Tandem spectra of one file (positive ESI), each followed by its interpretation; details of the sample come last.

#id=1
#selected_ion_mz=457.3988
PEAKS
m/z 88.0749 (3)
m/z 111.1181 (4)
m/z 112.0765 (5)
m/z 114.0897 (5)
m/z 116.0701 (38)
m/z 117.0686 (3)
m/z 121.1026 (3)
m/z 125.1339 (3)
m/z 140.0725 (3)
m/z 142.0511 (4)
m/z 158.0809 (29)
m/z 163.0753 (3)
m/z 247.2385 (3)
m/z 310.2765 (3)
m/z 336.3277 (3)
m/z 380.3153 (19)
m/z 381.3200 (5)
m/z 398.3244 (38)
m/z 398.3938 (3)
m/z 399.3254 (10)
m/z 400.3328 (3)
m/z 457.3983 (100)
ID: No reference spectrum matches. Ranked ion formulas (unconfirmed): C26H53N2O4+, score 0.33. Mass differences fit C3H9N to 398.3244. By mass alone: 140.0725 C7H10NO2+, 125.1339 C9H17+, 121.1026 C9H13+, 116.0701 C5H10NO2+, 111.1181 C8H15+, 88.0749 C4H10NO+. Elutes at 392 s.

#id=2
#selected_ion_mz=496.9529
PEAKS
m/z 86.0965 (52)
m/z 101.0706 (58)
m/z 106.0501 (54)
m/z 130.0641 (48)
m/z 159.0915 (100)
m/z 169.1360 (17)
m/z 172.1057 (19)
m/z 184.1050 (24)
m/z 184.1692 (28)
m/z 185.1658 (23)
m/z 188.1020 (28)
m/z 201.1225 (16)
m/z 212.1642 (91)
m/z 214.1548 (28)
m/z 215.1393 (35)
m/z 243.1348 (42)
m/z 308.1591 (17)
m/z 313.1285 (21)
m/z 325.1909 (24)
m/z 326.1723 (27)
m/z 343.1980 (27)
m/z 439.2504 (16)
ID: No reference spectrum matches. No confident formula. By mass alone: 101.0706 C4H9N2O+, 86.0965 C5H12N+. Elutes at 348 s.

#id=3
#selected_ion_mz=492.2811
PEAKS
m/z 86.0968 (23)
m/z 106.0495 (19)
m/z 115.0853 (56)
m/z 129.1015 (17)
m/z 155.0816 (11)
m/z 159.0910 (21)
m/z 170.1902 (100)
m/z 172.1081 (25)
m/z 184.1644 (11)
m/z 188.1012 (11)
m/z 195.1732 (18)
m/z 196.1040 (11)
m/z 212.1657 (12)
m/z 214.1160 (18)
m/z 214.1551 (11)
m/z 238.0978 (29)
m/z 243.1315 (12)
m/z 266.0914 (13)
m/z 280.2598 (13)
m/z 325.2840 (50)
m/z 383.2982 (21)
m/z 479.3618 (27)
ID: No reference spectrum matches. No confident formula. By mass alone: 170.1902 C11H24N+, 115.0853 C5H11N2O+, 106.0495 C3H8NO3+, 86.0968 C5H12N+. Elutes at 325 s.

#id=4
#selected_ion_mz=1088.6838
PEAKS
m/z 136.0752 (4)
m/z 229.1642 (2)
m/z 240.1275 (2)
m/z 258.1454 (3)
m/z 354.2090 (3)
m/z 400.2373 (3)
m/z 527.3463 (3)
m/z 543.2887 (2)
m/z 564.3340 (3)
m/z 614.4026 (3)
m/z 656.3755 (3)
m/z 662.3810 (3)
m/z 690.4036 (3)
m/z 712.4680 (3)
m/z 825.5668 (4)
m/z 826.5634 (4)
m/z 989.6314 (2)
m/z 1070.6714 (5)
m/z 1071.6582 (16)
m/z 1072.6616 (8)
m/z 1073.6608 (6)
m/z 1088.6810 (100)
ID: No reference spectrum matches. No confident formula. Mass differences fit NH3 to 1071.6582, H2O to 1070.6714. Elutes at 339 s.

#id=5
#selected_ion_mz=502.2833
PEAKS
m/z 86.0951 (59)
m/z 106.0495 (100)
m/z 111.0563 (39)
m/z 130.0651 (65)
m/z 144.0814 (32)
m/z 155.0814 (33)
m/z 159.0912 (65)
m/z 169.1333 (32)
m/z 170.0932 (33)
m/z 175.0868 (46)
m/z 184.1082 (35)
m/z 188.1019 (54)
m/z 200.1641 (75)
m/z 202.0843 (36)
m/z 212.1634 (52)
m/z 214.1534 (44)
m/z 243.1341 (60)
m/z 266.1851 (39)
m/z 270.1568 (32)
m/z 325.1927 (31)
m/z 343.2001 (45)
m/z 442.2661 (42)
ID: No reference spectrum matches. No confident formula. Mass differences fit C2H4O2 to 442.2661. By mass alone: 111.0563 C5H7N2O+, 106.0495 C3H8NO3+, 86.0951 C5H12N+. Elutes at 336 s.

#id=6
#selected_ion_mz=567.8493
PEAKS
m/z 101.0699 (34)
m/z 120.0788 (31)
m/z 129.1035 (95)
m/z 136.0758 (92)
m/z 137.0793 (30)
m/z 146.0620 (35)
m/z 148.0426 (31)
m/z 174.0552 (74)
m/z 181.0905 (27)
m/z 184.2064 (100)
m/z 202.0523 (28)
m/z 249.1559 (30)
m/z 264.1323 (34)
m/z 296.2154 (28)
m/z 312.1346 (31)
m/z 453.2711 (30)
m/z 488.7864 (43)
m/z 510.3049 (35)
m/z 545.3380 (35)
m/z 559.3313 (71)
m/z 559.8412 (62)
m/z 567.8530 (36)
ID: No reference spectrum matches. No confident formula. By mass alone: 101.0699 C4H9N2O+. Elutes at 338 s.

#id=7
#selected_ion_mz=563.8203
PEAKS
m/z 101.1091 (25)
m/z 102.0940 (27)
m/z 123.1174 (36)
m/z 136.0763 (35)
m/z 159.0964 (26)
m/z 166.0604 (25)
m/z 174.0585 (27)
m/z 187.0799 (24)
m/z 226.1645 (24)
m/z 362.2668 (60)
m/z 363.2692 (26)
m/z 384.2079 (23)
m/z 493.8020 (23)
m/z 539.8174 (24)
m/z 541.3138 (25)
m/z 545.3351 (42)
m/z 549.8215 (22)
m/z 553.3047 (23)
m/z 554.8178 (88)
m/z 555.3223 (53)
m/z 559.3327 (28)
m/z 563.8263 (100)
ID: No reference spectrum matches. No confident formula. By mass alone: 123.1174 C9H15+, 101.1091 C5H13N2+. Elutes at 342 s.

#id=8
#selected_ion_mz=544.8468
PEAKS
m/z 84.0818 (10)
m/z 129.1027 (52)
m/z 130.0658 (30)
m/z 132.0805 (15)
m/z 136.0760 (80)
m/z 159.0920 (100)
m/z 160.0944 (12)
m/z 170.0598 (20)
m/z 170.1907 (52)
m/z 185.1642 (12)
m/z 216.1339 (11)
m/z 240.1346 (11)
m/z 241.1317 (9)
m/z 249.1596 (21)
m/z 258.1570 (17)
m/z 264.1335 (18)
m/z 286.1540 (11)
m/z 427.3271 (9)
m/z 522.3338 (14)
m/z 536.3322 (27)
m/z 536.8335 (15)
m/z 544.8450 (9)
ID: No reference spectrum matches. No confident formula. By mass alone: 170.1907 C11H24N+, 84.0818 C5H10N+. Elutes at 334 s.

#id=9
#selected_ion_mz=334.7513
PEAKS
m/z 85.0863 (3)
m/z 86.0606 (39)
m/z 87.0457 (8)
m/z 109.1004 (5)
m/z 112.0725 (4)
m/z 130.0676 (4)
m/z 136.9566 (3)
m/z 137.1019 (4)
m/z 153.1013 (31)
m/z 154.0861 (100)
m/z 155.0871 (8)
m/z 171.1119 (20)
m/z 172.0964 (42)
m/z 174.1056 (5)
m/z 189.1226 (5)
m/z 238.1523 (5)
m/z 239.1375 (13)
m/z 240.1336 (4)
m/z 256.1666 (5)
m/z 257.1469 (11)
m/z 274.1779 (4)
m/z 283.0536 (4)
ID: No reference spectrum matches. No confident formula. By mass alone: 87.0457 C4H7O2+, 86.0606 C4H8NO+. Elutes at 371 s.

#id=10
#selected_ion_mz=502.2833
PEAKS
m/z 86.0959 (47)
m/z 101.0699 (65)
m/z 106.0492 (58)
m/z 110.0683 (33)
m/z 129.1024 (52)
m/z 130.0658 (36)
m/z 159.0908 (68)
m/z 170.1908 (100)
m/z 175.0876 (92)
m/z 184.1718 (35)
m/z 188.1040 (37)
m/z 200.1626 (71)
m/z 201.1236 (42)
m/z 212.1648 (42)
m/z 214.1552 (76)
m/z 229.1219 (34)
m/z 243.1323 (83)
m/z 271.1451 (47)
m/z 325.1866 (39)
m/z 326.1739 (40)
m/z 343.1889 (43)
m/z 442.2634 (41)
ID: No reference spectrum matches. No confident formula. Mass differences fit C2H4O2 to 442.2634. By mass alone: 170.1908 C11H24N+, 106.0492 C3H8NO3+, 101.0699 C4H9N2O+, 86.0959 C5H12N+. Elutes at 331 s.

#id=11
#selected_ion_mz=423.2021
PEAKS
m/z 167.0601 (14) = C11H7N2+
m/z 168.0630 (3)
m/z 185.0712 (23) = C11H9N2O+
m/z 186.0738 (5)
m/z 195.0538 (10) = C12H7N2O+
m/z 212.0826 (3)
m/z 213.0663 (21) = C12H9N2O2+
m/z 214.0675 (4)
m/z 224.0810 (4) = C13H10N3O+ (loss of C10H17NO3)
m/z 262.1332 (5) = C17H16N3+ (loss of C6H11NO4)
m/z 280.1441 (100) = C17H18N3O+ (loss of C6H9NO3)
m/z 281.1464 (20)
m/z 308.1394 (8) = C18H18N3O2+ (loss of C5H9NO2)
ID: Tentatively CC(C)CC(NC(=O)c1cc2c(cn1)[nH]c1ccccc12)C(=O)N1CCCC1C(=O)O or a related isomer (C23H26N4O4, [M+H]+). Likely class: Carboxylic acids and derivatives. Estimated probability 0.67. Elutes at 350 s.
Possible structures for C23H26N4O4 [M+H]+ (probability): CC(C)CC(NC(=O)c1cc2c(cn1)[nH]c1ccccc12)C(=O)N1CCCC1C(=O)O 67%; CCC(C)C(NC(=O)c1cc2c(cn1)[nH]c1ccccc12)C(=O)N1CCCC1C(=O)O 6%; other 27%

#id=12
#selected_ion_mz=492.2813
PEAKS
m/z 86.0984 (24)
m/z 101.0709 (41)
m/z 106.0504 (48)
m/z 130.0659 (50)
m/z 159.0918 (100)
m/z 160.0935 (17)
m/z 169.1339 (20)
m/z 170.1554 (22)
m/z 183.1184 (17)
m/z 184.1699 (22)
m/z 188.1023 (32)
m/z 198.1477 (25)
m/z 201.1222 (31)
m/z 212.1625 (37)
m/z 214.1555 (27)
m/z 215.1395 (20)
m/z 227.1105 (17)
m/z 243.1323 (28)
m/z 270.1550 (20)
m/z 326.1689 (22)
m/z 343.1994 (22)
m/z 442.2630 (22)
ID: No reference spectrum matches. No confident formula. By mass alone: 101.0709 C4H9N2O+, 86.0984 C5H12N+. Elutes at 352 s.

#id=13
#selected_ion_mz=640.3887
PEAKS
m/z 84.0453 (22) = C4H6NO+
m/z 96.0453 (12) = C5H6NO+
m/z 126.0547 (54) = C6H8NO2+
m/z 127.0383 (7) = C6H7O3+
m/z 127.0585 (5)
m/z 144.0658 (70) = C6H10NO3+
m/z 145.0492 (12) = C6H9O4+
m/z 145.0698 (8)
m/z 162.0758 (10) = C6H12NO4+
m/z 242.2472 (6) = C15H32NO+
m/z 308.2577 (100) = C19H34NO2+
m/z 309.2602 (31)
m/z 320.2565 (31) = C20H34NO2+
m/z 321.2588 (7)
m/z 350.2678 (6) = C21H36NO3+
m/z 368.2788 (49) = C21H38NO4+
m/z 369.2825 (13)
m/z 386.2883 (94) = C21H40NO5+
m/z 387.2925 (28)
m/z 548.3419 (30) = C27H50NO10+ (loss of C3H8O3)
m/z 549.3434 (12)
m/z 550.3359 (5) = C30H48NO8+ (loss of H10O5)
ID: Likely formula C30H57NO13 ([M+H]+, ion C30H58NO13+). Estimated probability 0.81. Elutes at 335 s.

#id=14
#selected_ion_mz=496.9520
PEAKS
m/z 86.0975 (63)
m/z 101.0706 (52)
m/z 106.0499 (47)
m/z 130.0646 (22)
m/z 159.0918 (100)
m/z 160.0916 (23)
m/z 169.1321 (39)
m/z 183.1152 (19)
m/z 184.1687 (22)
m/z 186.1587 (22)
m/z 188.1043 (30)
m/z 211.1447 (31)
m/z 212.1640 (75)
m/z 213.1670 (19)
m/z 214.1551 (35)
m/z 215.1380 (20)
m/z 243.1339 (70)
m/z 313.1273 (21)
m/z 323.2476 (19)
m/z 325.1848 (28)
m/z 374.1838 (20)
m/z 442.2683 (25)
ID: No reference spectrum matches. No confident formula. By mass alone: 101.0706 C4H9N2O+, 86.0975 C5H12N+. Elutes at 379 s.

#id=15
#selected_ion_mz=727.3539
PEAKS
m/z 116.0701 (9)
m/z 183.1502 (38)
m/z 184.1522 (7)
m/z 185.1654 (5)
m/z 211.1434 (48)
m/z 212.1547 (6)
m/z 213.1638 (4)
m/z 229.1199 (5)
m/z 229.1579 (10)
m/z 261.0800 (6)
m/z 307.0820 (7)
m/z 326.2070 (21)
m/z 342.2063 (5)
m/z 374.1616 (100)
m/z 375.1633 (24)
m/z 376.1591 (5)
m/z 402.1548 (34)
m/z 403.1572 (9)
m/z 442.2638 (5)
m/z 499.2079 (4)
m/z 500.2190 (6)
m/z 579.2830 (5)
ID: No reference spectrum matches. No confident formula. By mass alone: 116.0701 C5H10NO2+. Elutes at 333 s.

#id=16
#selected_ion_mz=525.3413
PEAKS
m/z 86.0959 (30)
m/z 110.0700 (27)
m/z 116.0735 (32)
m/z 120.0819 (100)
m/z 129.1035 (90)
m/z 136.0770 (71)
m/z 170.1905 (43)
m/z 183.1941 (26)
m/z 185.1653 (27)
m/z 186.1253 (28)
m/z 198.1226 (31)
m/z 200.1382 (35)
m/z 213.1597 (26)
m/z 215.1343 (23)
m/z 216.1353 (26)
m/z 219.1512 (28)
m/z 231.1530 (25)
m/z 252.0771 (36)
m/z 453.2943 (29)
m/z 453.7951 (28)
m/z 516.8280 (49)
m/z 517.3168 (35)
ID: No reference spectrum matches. No confident formula. By mass alone: 170.1905 C11H24N+, 86.0959 C5H12N+. Elutes at 328 s.

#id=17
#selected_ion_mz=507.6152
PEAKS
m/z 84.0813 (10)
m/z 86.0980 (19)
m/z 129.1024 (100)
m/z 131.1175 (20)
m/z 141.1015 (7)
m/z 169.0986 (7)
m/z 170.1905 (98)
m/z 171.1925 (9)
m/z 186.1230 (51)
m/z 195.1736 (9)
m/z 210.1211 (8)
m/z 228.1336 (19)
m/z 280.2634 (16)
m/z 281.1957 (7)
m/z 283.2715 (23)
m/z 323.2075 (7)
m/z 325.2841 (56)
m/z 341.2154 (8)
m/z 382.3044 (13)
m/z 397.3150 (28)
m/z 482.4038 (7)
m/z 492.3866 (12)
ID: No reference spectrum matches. No confident formula. By mass alone: 170.1905 C11H24N+, 86.0980 C5H12N+, 84.0813 C5H10N+. Elutes at 328 s.

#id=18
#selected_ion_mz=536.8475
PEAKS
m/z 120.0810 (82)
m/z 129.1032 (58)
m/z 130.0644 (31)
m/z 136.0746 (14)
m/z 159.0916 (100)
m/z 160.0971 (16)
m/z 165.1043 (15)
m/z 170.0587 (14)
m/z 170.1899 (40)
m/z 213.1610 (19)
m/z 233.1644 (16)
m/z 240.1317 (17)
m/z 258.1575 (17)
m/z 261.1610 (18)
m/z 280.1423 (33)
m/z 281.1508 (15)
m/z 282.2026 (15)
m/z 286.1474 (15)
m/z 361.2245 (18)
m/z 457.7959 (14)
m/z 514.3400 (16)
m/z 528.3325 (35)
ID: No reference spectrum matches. No confident formula. By mass alone: 170.1899 C11H24N+. Elutes at 378 s.

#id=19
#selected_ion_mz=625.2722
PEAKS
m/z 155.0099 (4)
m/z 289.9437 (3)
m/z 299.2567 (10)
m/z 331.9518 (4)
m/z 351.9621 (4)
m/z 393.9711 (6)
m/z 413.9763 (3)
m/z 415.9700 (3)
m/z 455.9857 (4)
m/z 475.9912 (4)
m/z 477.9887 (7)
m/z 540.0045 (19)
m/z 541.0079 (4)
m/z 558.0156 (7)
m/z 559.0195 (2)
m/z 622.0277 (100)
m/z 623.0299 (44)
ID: Ion formula probably C24H51O14P2+. A better scan would help confirm this. Some main peaks are unassigned, so the spectrum may be mixed. Elutes at 347 s.

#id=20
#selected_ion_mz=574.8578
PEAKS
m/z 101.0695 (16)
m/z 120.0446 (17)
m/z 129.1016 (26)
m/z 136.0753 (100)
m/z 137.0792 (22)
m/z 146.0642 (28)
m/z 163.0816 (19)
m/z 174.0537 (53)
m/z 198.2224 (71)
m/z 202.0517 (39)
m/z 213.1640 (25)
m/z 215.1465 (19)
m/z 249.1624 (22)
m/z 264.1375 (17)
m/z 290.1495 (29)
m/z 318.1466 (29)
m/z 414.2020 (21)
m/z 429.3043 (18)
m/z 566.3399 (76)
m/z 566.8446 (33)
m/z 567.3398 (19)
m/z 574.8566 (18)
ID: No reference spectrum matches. No confident formula. By mass alone: 101.0695 C4H9N2O+. Elutes at 357 s.

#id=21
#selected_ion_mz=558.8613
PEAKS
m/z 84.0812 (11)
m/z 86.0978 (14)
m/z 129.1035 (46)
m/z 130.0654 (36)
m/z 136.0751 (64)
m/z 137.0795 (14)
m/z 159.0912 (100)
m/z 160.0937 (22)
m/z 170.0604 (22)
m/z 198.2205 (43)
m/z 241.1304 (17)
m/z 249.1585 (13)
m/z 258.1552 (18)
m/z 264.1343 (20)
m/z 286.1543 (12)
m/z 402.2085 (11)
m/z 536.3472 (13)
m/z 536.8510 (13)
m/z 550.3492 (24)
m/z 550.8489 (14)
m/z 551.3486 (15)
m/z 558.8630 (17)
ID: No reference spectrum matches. No confident formula. By mass alone: 86.0978 C5H12N+, 84.0812 C5H10N+. Elutes at 382 s.

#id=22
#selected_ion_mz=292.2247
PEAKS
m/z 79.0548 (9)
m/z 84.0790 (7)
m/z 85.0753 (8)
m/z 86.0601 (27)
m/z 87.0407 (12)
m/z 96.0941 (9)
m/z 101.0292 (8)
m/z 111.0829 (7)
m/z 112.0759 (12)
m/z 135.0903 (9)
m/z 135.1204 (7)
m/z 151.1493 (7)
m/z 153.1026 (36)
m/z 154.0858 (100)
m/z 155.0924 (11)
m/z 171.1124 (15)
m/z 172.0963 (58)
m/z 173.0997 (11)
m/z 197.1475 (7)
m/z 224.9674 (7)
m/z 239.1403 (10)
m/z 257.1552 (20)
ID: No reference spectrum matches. No confident formula. By mass alone: 151.1493 C11H19+, 86.0601 C4H8NO+, 85.0753 C4H9N2+, 84.0790 C5H10N+, 79.0548 C6H7+. Elutes at 380 s.

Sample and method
Source given for the study: environmental samples
MS platform: maXis
Preparation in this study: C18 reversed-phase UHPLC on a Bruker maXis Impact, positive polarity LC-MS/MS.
Setting: cave
Material: bacterial isolate
Study: Cave Bacteria Metabolic Profiling
Tags: Cave Bacteria
Accession: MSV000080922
